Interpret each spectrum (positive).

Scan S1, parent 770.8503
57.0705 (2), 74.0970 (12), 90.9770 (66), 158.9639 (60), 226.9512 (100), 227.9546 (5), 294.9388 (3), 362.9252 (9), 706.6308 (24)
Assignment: Reads as salt cluster ion (C11H11O22Na12+). This scan alone may not settle the call. Estimated probability 0.87. RT 13.5 min.

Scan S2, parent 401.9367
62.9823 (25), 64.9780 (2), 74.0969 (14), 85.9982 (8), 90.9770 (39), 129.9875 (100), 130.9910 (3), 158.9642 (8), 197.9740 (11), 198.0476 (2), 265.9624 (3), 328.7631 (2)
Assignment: Reads as inorganic or metal-containing ion. Estimated probability 0.80. RT 13.5 min.

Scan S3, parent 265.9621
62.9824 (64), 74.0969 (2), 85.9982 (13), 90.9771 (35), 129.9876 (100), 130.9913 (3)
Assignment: Reads as inorganic or metal-containing ion. Estimated probability 0.80. RT 13.6 min.

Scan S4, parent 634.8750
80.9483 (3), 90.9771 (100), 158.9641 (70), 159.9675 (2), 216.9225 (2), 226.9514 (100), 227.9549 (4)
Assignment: Reads as inorganic or metal-containing ion. Estimated probability 0.80. RT 13.6 min.

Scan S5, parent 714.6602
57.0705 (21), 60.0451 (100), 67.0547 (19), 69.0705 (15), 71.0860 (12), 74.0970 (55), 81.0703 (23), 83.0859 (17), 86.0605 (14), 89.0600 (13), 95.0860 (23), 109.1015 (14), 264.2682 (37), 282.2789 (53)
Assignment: Tentatively the lipid Cer 43:0;O5 (C43H87NO6, [M+H]+). Estimated probability 0.80. RT 13.5 min.
Assigned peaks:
- m/z 282.2789 C18H36NO+
- m/z 264.2682 C18H34N+
- m/z 109.1015 C8H13+
- m/z 95.0860 C7H11+
- m/z 86.0605 C4H8NO+
- m/z 83.0859 C6H11+
- m/z 81.0703 C6H9+
- m/z 74.0970 C4H12N+
- m/z 71.0860 C5H11+
- m/z 69.0705 C5H9+
- m/z 67.0547 C5H7+
- m/z 60.0451 C2H6NO+
- m/z 57.0705 C4H9+

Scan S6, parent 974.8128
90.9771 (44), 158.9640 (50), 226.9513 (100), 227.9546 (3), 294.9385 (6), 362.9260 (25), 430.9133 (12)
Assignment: Reads as salt cluster ion (C14H10O24F6Na13+). Estimated probability 0.88. RT 13.6 min.

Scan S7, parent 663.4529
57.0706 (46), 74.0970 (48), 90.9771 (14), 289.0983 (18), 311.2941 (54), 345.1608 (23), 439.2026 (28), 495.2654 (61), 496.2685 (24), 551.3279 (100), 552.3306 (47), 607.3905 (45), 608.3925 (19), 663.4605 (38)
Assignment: [M+H]+ of C42H63O4P; a weak lead is Tris(2,4-di-tert-butylphenyl)phosphate, CC(C)(C)c1ccc(OP(=O)(Oc2ccc(C(C)(C)C)cc2C(C)(C)C)Oc2ccc(C(C)(C)C)cc2C(C)(C)C)c(C(C)(C)C)c1 or something close to it. RT 13.5 min.

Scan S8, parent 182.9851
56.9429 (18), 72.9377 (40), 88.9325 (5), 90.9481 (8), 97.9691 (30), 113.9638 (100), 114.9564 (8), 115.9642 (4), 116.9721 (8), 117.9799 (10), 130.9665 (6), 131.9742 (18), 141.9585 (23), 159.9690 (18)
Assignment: Reads as inorganic or metal-containing ion. Estimated probability 0.80. RT 13.6 min.

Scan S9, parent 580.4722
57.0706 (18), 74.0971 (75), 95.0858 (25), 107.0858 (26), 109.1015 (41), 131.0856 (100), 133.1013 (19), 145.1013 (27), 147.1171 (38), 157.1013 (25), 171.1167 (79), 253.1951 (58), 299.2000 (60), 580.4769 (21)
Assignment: Best ion formula, uncertain: C38H62NO3+. Estimated probability 0.62. RT 13.5 min.
Assigned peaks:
- m/z 580.4769 C38H62NO3+ (precursor)
- m/z 253.1951 C19H25+
- m/z 171.1167 C13H15+
- m/z 157.1013 C12H13+
- m/z 109.1015 C8H13+
- m/z 107.0858 C8H11+
- m/z 95.0858 C7H11+
- m/z 74.0971 C4H12N+
- m/z 57.0706 C4H9+

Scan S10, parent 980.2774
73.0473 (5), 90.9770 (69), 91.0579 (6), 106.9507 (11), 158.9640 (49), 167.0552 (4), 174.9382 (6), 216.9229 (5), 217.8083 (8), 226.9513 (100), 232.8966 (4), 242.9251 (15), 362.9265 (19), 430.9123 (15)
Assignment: Reads as siloxane background ion. This scan alone may not settle the call. Estimated probability 0.93. RT 13.6 min.

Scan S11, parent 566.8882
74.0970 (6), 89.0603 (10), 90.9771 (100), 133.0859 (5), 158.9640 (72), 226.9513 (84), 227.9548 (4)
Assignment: Reads as inorganic or metal-containing ion. Estimated probability 0.80. RT 13.5 min.

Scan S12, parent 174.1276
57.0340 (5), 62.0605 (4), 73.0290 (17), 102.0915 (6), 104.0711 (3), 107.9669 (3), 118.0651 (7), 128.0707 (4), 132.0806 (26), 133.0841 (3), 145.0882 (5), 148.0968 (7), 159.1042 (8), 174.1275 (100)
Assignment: Likely formula C12H15N ([M+H]+, ion C12H16N+). RT 13.6 min.

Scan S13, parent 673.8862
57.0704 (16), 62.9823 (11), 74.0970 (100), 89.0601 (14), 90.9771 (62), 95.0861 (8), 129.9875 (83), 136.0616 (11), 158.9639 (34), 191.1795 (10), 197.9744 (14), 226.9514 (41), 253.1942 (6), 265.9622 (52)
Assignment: Reads as inorganic or metal-containing ion. This scan alone may not settle the call. Estimated probability 0.78. RT 13.5 min.

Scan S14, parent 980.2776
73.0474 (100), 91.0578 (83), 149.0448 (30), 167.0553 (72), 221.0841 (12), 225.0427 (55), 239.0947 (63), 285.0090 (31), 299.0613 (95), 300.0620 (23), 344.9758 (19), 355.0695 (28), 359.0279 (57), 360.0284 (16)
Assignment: Reads as siloxane background ion. Estimated probability 0.95. RT 13.5 min.

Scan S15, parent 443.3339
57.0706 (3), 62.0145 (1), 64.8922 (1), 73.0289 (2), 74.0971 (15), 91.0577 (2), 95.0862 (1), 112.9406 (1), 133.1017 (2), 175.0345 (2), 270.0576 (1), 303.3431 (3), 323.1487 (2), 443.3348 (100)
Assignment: The ion is C23H48NaO6+. Another ion of the same compound would help confirm this. RT 13.5 min.

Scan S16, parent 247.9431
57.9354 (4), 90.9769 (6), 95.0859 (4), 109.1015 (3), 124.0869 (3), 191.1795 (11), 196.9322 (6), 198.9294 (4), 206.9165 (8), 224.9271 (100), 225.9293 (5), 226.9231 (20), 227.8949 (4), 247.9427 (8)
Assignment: Reads as inorganic or metal-containing ion. Estimated probability 0.80. RT 13.7 min.

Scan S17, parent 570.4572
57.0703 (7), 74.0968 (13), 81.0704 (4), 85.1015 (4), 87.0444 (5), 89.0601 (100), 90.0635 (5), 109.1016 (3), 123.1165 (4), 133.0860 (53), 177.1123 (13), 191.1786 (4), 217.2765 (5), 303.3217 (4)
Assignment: Likely formula C29H60O9 ([M+NH4]+, ion C29H64NO9+). Likely class: Organooxygen compounds. Estimated probability 0.70. RT 13.5 min.
Possible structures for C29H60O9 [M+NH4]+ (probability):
- 0.19 CCCCCCCCCCCCCOCCOCCOCCOCCOCCOCCOCCOCCO
- 0.81 something else
Assigned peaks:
- m/z 177.1123 C8H17O4+
- m/z 89.0601 C4H9O2+
- m/z 87.0444 C4H7O2+
- m/z 85.1015 C6H13+
- m/z 57.0703 C4H9+

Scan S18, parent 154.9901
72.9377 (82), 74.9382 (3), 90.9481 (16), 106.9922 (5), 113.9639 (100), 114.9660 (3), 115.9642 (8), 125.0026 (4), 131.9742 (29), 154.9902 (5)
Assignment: Reads as inorganic or metal-containing ion. Estimated probability 0.80. RT 13.6 min.

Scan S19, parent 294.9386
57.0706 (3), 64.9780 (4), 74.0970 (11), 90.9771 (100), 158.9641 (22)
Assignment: Reads as inorganic or metal-containing ion. Estimated probability 0.80. RT 13.6 min.

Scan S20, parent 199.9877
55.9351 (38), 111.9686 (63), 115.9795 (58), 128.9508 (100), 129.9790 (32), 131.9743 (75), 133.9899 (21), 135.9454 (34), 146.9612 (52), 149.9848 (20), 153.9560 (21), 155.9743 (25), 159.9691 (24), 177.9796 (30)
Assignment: Reads as inorganic or metal-containing ion. Estimated probability 0.80. RT 13.6 min.

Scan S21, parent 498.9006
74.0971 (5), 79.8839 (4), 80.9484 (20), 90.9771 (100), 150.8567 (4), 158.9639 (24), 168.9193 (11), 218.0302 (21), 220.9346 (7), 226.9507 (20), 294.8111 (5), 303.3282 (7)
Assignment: Reads as salt cluster ion (C7H3O10F6Na6+). Estimated probability 0.96. RT 13.6 min.

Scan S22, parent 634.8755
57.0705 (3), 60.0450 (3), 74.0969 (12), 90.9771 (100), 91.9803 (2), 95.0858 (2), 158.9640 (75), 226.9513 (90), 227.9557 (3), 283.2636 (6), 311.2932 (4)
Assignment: Reads as inorganic or metal-containing ion. Estimated probability 0.80. RT 13.5 min.

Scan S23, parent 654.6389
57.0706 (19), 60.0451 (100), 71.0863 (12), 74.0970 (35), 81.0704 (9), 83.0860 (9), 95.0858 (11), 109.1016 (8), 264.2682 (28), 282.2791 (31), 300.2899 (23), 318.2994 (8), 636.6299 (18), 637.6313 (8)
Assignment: Tentatively the lipid Cer 41:0;O3 (C41H83NO4, [M+H]+). Estimated probability 0.57. RT 13.5 min.
Assigned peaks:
- m/z 636.6299 C41H82NO3+ (loss of H2O)
- m/z 300.2899 C18H38NO2+
- m/z 282.2791 C18H36NO+
- m/z 264.2682 C18H34N+
- m/z 109.1016 C8H13+
- m/z 95.0858 C7H11+
- m/z 83.0860 C6H11+
- m/z 81.0704 C6H9+
- m/z 74.0970 C4H12N+
- m/z 71.0863 C5H11+
- m/z 60.0451 C2H6NO+
- m/z 57.0706 C4H9+

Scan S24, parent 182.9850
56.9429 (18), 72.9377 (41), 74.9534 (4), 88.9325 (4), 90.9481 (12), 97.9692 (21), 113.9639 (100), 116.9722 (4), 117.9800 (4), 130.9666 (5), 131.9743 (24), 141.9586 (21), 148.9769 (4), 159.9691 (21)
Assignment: Reads as inorganic or metal-containing ion. Estimated probability 0.80. RT 13.7 min.

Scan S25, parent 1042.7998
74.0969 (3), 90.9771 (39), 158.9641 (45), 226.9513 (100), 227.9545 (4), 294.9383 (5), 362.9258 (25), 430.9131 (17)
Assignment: Reads as salt cluster ion (C15H11O26F6Na14+). Estimated probability 0.90. RT 13.6 min.

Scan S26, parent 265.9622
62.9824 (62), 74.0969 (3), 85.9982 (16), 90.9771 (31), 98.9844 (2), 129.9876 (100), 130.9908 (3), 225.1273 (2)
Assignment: Reads as inorganic or metal-containing ion. Estimated probability 0.80. RT 13.5 min.

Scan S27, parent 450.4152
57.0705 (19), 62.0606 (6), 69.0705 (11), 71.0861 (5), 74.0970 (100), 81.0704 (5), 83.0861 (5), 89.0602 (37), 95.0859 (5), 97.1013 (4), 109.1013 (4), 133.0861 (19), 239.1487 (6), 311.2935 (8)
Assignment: Best ion formula, uncertain: C25H56NO5+. Estimated probability 0.66. RT 13.5 min.
Assigned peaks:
- m/z 109.1013 C8H13+
- m/z 97.1013 C7H13+
- m/z 95.0859 C7H11+
- m/z 83.0861 C6H11+
- m/z 81.0704 C6H9+
- m/z 71.0861 C5H11+
- m/z 69.0705 C5H9+
- m/z 57.0705 C4H9+

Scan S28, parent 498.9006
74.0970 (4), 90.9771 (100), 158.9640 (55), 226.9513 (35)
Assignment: Reads as salt cluster ion (C7H3O10F6Na6+). Estimated probability 0.96. RT 13.5 min.

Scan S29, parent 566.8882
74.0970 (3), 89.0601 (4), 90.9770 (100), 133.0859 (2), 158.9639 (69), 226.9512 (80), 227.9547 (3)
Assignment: Reads as inorganic or metal-containing ion. Estimated probability 0.80. RT 13.5 min.

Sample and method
Source given for the study: environmental samples
MS platform: Q Exactive HF
Preparation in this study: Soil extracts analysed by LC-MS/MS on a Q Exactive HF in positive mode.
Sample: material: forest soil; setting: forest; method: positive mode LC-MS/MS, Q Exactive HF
Dataset: Tuebingen Forest Soil Meta-Metabolome
MassIVE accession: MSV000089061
